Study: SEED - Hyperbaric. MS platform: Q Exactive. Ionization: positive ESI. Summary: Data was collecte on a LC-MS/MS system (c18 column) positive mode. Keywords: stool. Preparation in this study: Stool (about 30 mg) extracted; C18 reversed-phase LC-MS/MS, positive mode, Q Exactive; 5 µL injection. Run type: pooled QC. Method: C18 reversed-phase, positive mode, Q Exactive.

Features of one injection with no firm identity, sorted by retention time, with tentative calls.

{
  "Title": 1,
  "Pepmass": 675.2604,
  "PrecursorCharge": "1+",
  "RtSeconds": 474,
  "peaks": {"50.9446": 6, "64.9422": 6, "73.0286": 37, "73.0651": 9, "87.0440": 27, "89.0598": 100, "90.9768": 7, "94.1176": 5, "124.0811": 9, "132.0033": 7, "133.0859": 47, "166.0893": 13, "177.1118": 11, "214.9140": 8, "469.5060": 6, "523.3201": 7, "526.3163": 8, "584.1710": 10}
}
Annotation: Tentatively CC(C)(C)c1ccc(OP2(=O)OCC3(CO2)COP(=O)(Oc2ccc(C(C)(C)C)cc2C(C)(C)C)OC3)c(C(C)(C)C)c1 (C33H50O8P2, [M+K]+). Another ion of the same compound would help confirm this. (p = 0.56).
Annotated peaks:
- 87.0440: C4H7O2+
- 73.0651: C4H9O+
- 73.0286: C3H5O2+

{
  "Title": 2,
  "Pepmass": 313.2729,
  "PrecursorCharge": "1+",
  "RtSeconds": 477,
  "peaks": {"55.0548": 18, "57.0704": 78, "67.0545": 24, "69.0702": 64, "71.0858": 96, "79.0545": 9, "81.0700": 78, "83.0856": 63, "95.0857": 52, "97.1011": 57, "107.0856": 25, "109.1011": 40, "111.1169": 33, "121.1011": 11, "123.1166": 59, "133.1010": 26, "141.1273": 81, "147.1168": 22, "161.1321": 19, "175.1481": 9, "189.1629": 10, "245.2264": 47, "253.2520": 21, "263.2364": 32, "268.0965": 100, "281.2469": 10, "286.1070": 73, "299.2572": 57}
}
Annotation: Likely formula C19H36O3 ([M+H]+, ion C19H37O3+). (p = 0.97).
Possible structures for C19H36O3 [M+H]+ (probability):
- Methyl 10-oxooctadecanoate, CCCCCCCCC(=O)CCCCCCCCC(=O)OC 27%
- something else 73%
Annotated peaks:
- 299.2572: C18H35O3+
- 281.2469: C18H33O2+
- 263.2364: C18H31O+
- 253.2520: C17H33O+
- 245.2264: C18H29+
- 161.1321: C12H17+
- 147.1168: C11H15+
- 141.1273: C9H17O+
- 133.1010: C10H13+
- 123.1166: C9H15+
- 121.1011: C9H13+
- 111.1169: C8H15+
- 109.1011: C8H13+
- 107.0856: C8H11+
- 97.1011: C7H13+
- 95.0857: C7H11+
- 83.0856: C6H11+
- 81.0700: C6H9+
- 79.0545: C6H7+
- 71.0858: C5H11+
- 69.0702: C5H9+
- 67.0545: C5H7+
- 57.0704: C4H9+
- 55.0548: C4H7+

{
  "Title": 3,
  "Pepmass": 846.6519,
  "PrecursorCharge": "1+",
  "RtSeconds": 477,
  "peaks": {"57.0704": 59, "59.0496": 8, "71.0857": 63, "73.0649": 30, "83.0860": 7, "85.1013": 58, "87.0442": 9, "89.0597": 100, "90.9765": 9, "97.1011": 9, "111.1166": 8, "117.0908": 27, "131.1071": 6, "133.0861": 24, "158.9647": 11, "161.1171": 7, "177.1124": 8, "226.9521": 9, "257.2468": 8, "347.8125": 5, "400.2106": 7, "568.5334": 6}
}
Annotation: Likely formula C43H88O14 ([M+NH4]+, ion C43H92NO14+). (p = 0.73).
Annotated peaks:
- 257.2468: C16H33O2+
- 177.1124: C8H17O4+
- 161.1171: C8H17O3+
- 133.0861: C6H13O3+
- 131.1071: C7H15O2+
- 117.0908: C6H13O2+
- 111.1166: C8H15+
- 97.1011: C7H13+
- 89.0597: C4H9O2+
- 87.0442: C4H7O2+
- 85.1013: C6H13+
- 83.0860: C6H11+
- 73.0649: C4H9O+
- 71.0857: C5H11+
- 59.0496: C3H7O+
- 57.0704: C4H9+

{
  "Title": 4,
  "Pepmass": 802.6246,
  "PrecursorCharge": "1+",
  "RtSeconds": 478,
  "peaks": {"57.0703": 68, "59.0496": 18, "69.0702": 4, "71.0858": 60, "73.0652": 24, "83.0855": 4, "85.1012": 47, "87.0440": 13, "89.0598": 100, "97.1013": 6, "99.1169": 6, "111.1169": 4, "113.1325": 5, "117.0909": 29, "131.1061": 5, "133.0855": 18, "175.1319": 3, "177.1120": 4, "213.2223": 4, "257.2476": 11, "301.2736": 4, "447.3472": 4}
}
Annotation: Tentative composition C41H88NO13+. (p = 0.67).
Possible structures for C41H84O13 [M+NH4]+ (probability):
- CCCCCCCCCCCCCOCCOCCOCCOCCOCCOCCOCCOCCOCCOCCOCCOCCOCCCC 15%
- CCCCCCCCCCCCCCCCCOCCOCCOCCOCCOCCOCCOCCOCCOCCOCCOCCOCCO 8%
- something else 77%
Annotated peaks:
- 301.2736: C18H37O3+
- 257.2476: C16H33O2+
- 213.2223: C14H29O+
- 177.1120: C8H17O4+
- 133.0855: C6H13O3+
- 131.1061: C7H15O2+
- 117.0909: C6H13O2+
- 113.1325: C8H17+
- 99.1169: C7H15+
- 97.1013: C7H13+
- 89.0598: C4H9O2+
- 87.0440: C4H7O2+
- 85.1012: C6H13+
- 83.0855: C6H11+
- 73.0652: C4H9O+
- 71.0858: C5H11+
- 69.0702: C5H9+
- 59.0496: C3H7O+
- 57.0703: C4H9+

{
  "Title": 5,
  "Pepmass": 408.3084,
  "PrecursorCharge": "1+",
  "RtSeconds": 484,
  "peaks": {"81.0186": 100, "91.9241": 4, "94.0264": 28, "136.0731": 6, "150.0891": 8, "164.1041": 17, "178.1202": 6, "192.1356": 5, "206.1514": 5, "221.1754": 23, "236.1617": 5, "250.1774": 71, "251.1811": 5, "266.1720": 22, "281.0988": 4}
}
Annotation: Tentative formulas, best first: C22H43NNaO4+, score 0.09.

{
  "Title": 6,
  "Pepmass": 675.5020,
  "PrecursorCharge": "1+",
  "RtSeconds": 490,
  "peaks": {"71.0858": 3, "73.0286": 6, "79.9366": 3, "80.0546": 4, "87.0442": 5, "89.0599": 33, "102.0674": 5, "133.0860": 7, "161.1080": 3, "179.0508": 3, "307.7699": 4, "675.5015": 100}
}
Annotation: Likely formula C35H72O10 ([M+Na]+, ion C35H72NaO10+). Another ion of the same compound would help confirm this. (p = 0.89).
Annotated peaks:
- 675.5015: C35H72NaO10+ (precursor)
- 87.0442: C4H7O2+
- 73.0286: C3H5O2+
- 71.0858: C5H11+

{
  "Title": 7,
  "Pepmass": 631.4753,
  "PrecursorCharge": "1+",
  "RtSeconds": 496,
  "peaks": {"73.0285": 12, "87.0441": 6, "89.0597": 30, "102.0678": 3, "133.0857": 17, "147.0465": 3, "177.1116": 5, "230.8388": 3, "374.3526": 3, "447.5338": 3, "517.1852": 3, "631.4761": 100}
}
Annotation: Tentatively CCCCCCCCCCCCCCCCOCC(C)OCCOCCOCCOCCOCCOCCOCCO or a related isomer (C33H68O9, [M+Na]+). Another ion of the same compound would help confirm this. (p = 0.52).
Annotated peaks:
- 631.4761: C33H68NaO9+ (precursor)
- 87.0441: C4H7O2+
- 73.0285: C3H5O2+

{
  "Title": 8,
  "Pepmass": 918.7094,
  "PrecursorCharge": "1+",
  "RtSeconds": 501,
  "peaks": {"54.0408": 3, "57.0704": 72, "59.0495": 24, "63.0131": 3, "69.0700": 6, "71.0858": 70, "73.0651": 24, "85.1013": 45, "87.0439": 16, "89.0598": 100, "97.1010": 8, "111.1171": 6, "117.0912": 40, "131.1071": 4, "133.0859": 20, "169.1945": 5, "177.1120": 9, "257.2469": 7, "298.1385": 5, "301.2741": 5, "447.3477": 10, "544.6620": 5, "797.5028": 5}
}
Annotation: Small ions: 169.1945 C12H25+, 133.0859 C6H13O3+, 117.0912 C6H13O2+, 111.1171 C8H15+, 97.1010 C7H13+, 89.0598 C4H9O2+, 87.0439 C4H7O2+, 85.1013 C6H13+, 73.0651 C4H9O+, 71.0858 C5H11+, 69.0700 C5H9+, 59.0495 C3H7O+, 57.0704 C4H9+.
